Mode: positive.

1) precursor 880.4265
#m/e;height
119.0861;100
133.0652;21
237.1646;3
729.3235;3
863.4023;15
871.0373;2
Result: Losses from the precursor: NH3 to 863.4023. Fragments with one fitting formula: 119.0861 C9H11+. Eluted at 821 s.

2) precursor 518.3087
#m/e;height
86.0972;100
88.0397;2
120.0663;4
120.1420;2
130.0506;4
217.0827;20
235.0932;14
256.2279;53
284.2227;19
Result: Fragments with one fitting formula: 86.0972 C5H12N+. Often a marker: 86.0972 (leucine or isoleucine immonium); isomers are possible. Candidate ion formulas, none certain: C24H44N3O9+, score 0.10. Eluted at 825 s.

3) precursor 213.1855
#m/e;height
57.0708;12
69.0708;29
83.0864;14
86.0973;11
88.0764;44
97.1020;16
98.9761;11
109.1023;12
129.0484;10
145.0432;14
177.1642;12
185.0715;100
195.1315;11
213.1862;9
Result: Losses from the precursor: 2 H2O to 177.1642. Fragments with one fitting formula: 97.1020 C7H13+. Eluted at 830 s.

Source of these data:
Organism or sample type: Pseudomonas baetica
Mass spectrometer: Q Exactive
Preparation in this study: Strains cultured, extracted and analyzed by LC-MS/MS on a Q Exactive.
Study design: Soil bacterial isolates from a citizen-science antibiotic discovery project were grown and extracted for LC-MS/MS. The dataset was used to mine non-ribosomal peptides by matching spectra to genomes. Runs are one per strain plus blanks or controls, with no treatment groups.
Strain: 04-6(1)
Study: Tiny Earth JGI strains Batch 1
